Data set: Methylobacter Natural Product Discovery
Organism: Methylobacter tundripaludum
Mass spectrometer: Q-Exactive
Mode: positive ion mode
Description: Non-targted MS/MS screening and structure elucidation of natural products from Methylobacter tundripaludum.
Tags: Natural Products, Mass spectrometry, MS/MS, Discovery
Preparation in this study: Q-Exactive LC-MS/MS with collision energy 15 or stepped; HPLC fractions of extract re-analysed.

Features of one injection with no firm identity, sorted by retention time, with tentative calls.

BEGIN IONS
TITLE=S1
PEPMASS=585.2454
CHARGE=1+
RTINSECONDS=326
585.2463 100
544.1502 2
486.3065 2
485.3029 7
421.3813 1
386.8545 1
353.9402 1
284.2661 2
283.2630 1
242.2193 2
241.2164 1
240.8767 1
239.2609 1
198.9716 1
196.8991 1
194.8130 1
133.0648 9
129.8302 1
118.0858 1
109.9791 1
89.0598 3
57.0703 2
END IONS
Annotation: Fragments with one fitting formula: 118.0858 C5H12NO2+, 89.0598 C4H9O2+, 57.0703 C4H9+. Possible markers: 89.0598 (polyethylene glycol unit).

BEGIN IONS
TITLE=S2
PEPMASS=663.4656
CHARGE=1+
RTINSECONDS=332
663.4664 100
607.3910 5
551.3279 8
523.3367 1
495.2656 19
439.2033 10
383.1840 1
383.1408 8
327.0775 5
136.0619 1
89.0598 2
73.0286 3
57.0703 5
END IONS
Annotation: Ion formula C33H68NaO11+; adduct and structure open. Another ion of the same compound would help confirm this.

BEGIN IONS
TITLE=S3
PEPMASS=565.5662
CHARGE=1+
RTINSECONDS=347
565.5670 93 C36H73N2O2+ precursor
327.3368 20 C20H43N2O+
310.3098 100 C20H40NO+
309.3258 34 C20H41N2+
299.3051 20 C18H39N2O+
282.2787 100 C18H36NO+
281.2947 27 C18H37N2+
END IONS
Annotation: Tentatively N-[2-(hexadecanoylamino)ethyl]octadecanamide, CCCCCCCCCCCCCCCCCC(=O)NCCNC(=O)CCCCCCCCCCCCCCC or a related isomer (C36H72N2O2, [M+H]+). Likely class: Fatty Acyls. Confidence 0.52.
Candidates for C36H72N2O2 [M+H]+, with the chance of each: N-[2-(hexadecanoylamino)ethyl]octadecanamide, CCCCCCCCCCCCCCCCCC(=O)NCCNC(=O)CCCCCCCCCCCCCCC, p=43%; none of these, p=57%

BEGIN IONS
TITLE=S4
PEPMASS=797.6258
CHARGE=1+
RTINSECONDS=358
797.6268 100 C48H86NaO7+ precursor
625.5167 6
515.3707 45
493.3888 8
447.3480 2
195.0992 29 C9H16NaO3+
173.1169 2
135.1166 6 C10H15+
121.1011 9 C9H13+
111.1167 2 C8H15+
109.1012 28 C8H13+
107.0855 2 C8H11+
97.1012 3 C7H13+
95.0855 16 C7H11+
93.0699 7 C7H9+
83.0856 10 C6H11+
81.0700 9 C6H9+
69.0702 15 C5H9+
67.0546 19 C5H7+
59.0496 2
57.0703 3 C4H9+
55.0547 5 C4H7+
END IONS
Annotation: Best ion formula, uncertain: C48H86NaO7+. Likely class: Glycerolipids. Confidence 0.61.

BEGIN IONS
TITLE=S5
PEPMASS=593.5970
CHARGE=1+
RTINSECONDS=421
593.5982 34 C38H77N2O2+ precursor
327.3366 21 C20H43N2O+
310.3097 100 C20H40NO+
309.3257 29 C20H41N2+
END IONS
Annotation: [M+H]+ of C38H76N2O2; probably CCCCCCCCCCCCCCCCCC(=O)NCCNC(=O)CCCCCCCCCCCCCCCCC or a near isomer. Confidence 0.75.
Candidates for C38H76N2O2 [M+H]+, with the chance of each: CCCCCCCCCCCCCCCCCC(=O)NCCNC(=O)CCCCCCCCCCCCCCCCC, p=75%; none of these, p=25%
